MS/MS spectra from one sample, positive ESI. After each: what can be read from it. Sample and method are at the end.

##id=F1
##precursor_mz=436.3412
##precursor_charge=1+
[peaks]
57.071(7.1) C4H9+
71.086(16.1) C5H11+
113.133(2.9)
149.023(100.0) C8H5O3+
150.027(3.9)
167.034(14.7) C8H7O4+
279.159(4.3) C16H23O4+
Assignment: Likely formula C26H42O4 ([M+NH4]+, ion C26H46NO4+). Likely class: Benzene and substituted derivatives. RT = 8.6 min.
Structure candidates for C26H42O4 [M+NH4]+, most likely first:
  Dinonyl phthalate, CCCCCCCCCOC(=O)c1ccccc1C(=O)OCCCCCCCCC (0.11)
  Octyl decyl phthalate, CCCCCCCCCCOC(=O)c1ccccc1C(=O)OCCCCCCCC (0.05)
  1-O-heptyl 2-O-undecyl benzene-1,2-dicarboxylate, CCCCCCCCCCCOC(=O)c1ccccc1C(=O)OCCCCCCC (0.04)
  bis(2-ethylheptyl) benzene-1,2-dicarboxylate, CCCCCC(CC)COC(=O)c1ccccc1C(=O)OCC(CC)CCCCC (0.03)
  not listed (0.77)

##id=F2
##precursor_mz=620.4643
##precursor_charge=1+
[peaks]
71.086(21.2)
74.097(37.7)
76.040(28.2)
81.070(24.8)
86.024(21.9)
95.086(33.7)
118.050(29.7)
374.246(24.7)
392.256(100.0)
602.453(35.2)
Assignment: Candidate ion formulas, none certain: C33H67NO7P+ (score 0.87, explains 100%); C35H62N3O6+ (score 0.12, explains 100%). Top candidate: [M+H]+ of C33H66NO7P. If C33H67NO7P+: peaks explained: 602.453 C33H65NO6P+, 392.256 C19H39NO5P+, 374.246 C19H37NO4P+, 118.050 C4H8NO3+, 95.086 C7H11+, 86.024 C3H4NO2+, 81.070 C6H9+, 76.040 C2H6NO2+, 74.097 C4H12N+, 71.086 C5H11+. Precursor loses H2O to 602.453. RT = 8.5 min

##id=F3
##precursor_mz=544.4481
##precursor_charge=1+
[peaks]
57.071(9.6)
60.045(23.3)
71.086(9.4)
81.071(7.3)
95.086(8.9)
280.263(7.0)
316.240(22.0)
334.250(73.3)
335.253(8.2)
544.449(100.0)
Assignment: Candidate ion formulas, none certain: C31H63NO4P+ (score 0.76, explains 92%); C33H58N3O3+ (score 0.15, explains 92%). Top candidate: [M+H]+ of C31H62NO4P. If C31H63NO4P+: main product ions: 334.250 C17H37NO3P+, 280.263 C18H34NO+, 95.086 C7H11+, 81.071 C6H9+, 71.086 C5H11+, 60.045 C2H6NO+, 57.071 C4H9+. RT = 8.6 min

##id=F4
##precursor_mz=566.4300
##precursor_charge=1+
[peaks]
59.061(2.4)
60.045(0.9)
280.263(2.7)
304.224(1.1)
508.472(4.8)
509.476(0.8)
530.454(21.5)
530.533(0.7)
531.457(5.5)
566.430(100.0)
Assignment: Precursor loses HCl to 530.454. Small ions: 59.061 C2H7N2+. RT = 8.5 min

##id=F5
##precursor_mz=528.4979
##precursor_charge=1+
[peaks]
57.071(78.6) C4H9+
59.061(62.1)
71.086(100.0) C5H11+
85.102(67.8) C6H13+
101.060(35.6) C5H9O2+
111.044(40.6) C6H7O2+
129.055(42.5) C6H9O3+
147.065(26.9) C6H11O4+
311.258(46.7)
511.475(22.2) C32H63O4+ (loss of NH3)
Assignment: Likely formula C32H62O4 ([M+NH4]+, ion C32H66NO4+). Likely class: Fatty Acyls. RT = 8.6 min.
Structure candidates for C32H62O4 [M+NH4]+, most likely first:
  bis(11-methyldodecyl) hexanedioate, CC(C)CCCCCCCCCCOC(=O)CCCCC(=O)OCCCCCCCCCCC(C)C (0.16)
  ditridecyl hexanedioate, CCCCCCCCCCCCCOC(=O)CCCCC(=O)OCCCCCCCCCCCCC (0.12)
  not listed (0.72)

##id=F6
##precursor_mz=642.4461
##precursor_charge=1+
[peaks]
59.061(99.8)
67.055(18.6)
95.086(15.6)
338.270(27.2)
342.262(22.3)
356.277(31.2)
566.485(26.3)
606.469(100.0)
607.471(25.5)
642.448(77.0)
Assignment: Precursor loses HCl to 606.469. Small ions: 95.086 C7H11+, 67.055 C5H7+, 59.061 C2H7N2+. RT = 8.5 min

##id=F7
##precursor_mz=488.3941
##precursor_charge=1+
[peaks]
57.071(49.3) C4H9+
59.061(3.0)
67.055(4.4) C5H7+
74.097(4.0)
109.101(11.2) C8H13+
127.112(42.3) C8H15O+
327.253(100.0) C19H35O4+
328.256(11.9)
Assignment: Ion formula probably C27H54NO6+. RT = 8.5 min

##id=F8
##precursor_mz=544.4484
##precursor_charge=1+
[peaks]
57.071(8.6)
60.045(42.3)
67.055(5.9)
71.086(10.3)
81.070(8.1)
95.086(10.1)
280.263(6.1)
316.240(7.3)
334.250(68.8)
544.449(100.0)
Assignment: Candidate ion formulas, none certain: C31H63NO4P+ (score 0.70, explains 96%); C33H58N3O3+ (score 0.25, explains 96%). Top candidate: [M+H]+ of C31H62NO4P. If C31H63NO4P+: fragments: 334.250 C17H37NO3P+, 280.263 C18H34NO+, 95.086 C7H11+, 81.070 C6H9+, 71.086 C5H11+, 67.055 C5H7+, 60.045 C2H6NO+, 57.071 C4H9+. RT = 8.5 min

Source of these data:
Source: Homo sapiens
Material: plasma
Extract: chloroform/methanol (2:1)
Title: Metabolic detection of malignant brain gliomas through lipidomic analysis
